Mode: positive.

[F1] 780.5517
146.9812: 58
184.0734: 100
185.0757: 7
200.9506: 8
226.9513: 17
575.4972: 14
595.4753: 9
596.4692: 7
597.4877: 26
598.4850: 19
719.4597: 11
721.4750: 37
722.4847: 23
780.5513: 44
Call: Neutral losses: C3H9N to 721.4750. Fragment formulas: 721.4750 C39H71NaO8P+, 595.4753 C39H63O4+, 146.9812 C2H5NaO4P+. Ion formula probably C42H80NNaO8P+. Class: Glycerophospholipids. RT 13.1 min.

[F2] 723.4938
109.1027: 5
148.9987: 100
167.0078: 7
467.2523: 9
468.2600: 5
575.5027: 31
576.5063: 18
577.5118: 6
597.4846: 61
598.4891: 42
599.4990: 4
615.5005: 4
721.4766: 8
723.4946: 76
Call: Assigned ions: 599.4990 C37H68NaO4+, 467.2523 C23H41NaO6P+, 167.0078 C2H9NaO5P+. Composition C39H73NaO8P+; not identified further. Class: Glycerophospholipids. RT 13.0 min.

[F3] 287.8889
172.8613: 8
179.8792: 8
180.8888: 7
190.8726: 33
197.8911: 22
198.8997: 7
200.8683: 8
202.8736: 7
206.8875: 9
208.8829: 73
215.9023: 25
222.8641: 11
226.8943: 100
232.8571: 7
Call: Likely inorganic or metal-containing ion. RT 13.3 min.

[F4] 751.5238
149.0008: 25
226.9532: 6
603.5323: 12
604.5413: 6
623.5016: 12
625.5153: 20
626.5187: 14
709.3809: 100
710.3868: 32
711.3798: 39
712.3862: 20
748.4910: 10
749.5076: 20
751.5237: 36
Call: Composition C41H77NaO8P+; not identified further. Some main peaks are unassigned, so the spectrum may be mixed. RT 13.0 min.

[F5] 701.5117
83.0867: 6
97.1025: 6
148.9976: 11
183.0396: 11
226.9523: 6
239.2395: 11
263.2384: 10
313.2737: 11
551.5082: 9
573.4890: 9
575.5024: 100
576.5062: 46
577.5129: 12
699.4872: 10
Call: Fragment formulas: 575.5024 C37H67O4+, 313.2737 C19H37O3+, 263.2384 C18H31O+. Likely formula C39H73O8P ([M+H]+, ion C39H74O8P+). RT 13.1 min.
Possible structures for C39H73O8P [M+H]+ (probability): 1-palmitoyl-2-linoleoyl-glycero-3-phosphoethanol, CCCCCC=CCC=CCCCCCCCC(=O)OC(COC(=O)CCCCCCCCCCCCCCC)COP(=O)(O)OCC 30%; CCCCCC=CCC=CCCCCCCCC(=O)OCC(COP(=O)(O)OCC)OC(=O)CCCCCCCCCCCCCCC 13%; CCCCCC=CCC=CCCCCCCCC(=O)OC(COC(=O)C(C)CCCCCCCCCCCCC)COP(=O)(O)OCC 3%; not listed 54%

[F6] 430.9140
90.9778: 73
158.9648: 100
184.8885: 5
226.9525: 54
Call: Likely inorganic or metal-containing ion. RT 13.2 min.

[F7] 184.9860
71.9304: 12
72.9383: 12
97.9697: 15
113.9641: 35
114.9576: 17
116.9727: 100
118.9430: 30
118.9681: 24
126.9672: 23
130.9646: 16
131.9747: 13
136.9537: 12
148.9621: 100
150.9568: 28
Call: Likely inorganic or metal-containing ion. RT 13.3 min.

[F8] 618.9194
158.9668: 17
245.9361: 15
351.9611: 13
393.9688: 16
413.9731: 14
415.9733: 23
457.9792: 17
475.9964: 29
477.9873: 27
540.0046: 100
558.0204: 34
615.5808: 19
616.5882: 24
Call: Likely inorganic or metal-containing ion. A better scan would help confirm this. RT 12.5 min.

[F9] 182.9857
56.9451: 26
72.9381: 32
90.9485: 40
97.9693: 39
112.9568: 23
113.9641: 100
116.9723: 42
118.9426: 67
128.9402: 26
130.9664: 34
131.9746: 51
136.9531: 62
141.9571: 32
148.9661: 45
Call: Likely inorganic or metal-containing ion. RT 13.3 min.

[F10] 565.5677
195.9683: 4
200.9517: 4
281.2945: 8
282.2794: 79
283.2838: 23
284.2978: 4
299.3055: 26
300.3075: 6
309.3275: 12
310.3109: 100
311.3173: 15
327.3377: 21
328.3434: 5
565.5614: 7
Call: Peaks explained: 327.3377 C20H43N2O+, 310.3109 C20H40NO+, 309.3275 C20H41N2+, 299.3055 C18H39N2O+, 282.2794 C18H36NO+, 281.2945 C18H37N2+. Likely N-[2-(hexadecanoylamino)ethyl]octadecanamide, CCCCCCCCCCCCCCCCCC(=O)NCCNC(=O)CCCCCCCCCCCCCCC or a close isomer (C36H72N2O2, [M+H]+). Class: Fatty Acyls. RT 13.1 min.
Possible structures for C36H72N2O2 [M+H]+ (probability): N-[2-(hexadecanoylamino)ethyl]octadecanamide, CCCCCCCCCCCCCCCCCC(=O)NCCNC(=O)CCCCCCCCCCCCCCC 73%; not listed 27%

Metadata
Instrument: maXis
Sample metadata: method: C18 reverse phase, positive ESI, maXis Impact; run type: blank
Project: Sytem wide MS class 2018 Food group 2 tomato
